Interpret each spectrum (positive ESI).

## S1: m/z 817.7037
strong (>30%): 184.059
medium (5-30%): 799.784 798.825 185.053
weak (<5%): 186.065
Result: Tentative composition C47H96N2O6P+. The selected precursor is its M+2 isotope peak. Retention 24.1 min.

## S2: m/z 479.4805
strong (>30%): 479.482 [C32H63O2+ (precursor)] 425.435 [C28H57O2+]
medium (5-30%): 426.438 167.143 [C11H19O+] 163.148 [C12H19+] 153.127 [C10H17O+] 149.132 [C11H17+] 139.112 [C9H15O+] 137.132 [C10H17+] 135.117 [C10H15+] 125.096 [C8H13O+] 123.117 [C9H15+] 121.101 [C9H13+] 111.117 [C8H15+] 109.101 [C8H13+] 97.101 [C7H13+] 95.085 [C7H11+]
weak (<5%): 407.425 [C28H55O+] 405.409 [C28H53O+] 257.248 [C16H33O2+] 209.190 [C14H25O+] 195.174 [C13H23O+] 191.179 [C14H23+] 181.159 [C12H21O+] 177.164 [C13H21+] 151.148 [C11H19+] 125.132 [C9H17+] 103.075 [C5H11O2+]
Result: Tentative composition C32H63O2+. Confidence 0.58. Retention 24.1 min.

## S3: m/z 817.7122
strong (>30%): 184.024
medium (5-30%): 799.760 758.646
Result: Tentative composition C47H98N2O6P+. A better scan would help confirm this. Retention 24.4 min.

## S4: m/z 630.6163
strong (>30%): 262.253 [C18H32N+]
medium (5-30%): 282.279 [C18H36NO+] 280.264 [C18H34NO+] 264.269 [C18H34N+] 263.257 250.254 [C17H32N+]
weak (<5%): 265.272
Result: Tentatively the lipid Cer 42:2;O2 (C42H81NO3, [M+H-H2O]+). Confidence 0.64. Retention 24.4 min.

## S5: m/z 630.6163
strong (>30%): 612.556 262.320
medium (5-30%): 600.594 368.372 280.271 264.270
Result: Tentative composition C42H80NO2+. A better scan would help confirm this. Much of the strong signal is not assigned to this ion. Retention 24.4 min.

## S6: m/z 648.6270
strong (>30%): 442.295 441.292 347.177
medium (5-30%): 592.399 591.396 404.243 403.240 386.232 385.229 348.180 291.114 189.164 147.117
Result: The ion is C42H82NO3+. A better scan would help confirm this. Retention 24.4 min.

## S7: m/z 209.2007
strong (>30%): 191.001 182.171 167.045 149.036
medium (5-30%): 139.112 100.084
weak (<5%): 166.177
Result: The ion is C13H25N2+. A better scan would help confirm this. Much of the strong signal is not assigned to this ion. Retention 24.5 min.

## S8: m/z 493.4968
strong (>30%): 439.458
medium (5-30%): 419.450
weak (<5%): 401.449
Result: Tentative composition C33H65O2+. A better scan would help confirm this. Retention 24.6 min.

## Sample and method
Organism: Homo sapiens
Run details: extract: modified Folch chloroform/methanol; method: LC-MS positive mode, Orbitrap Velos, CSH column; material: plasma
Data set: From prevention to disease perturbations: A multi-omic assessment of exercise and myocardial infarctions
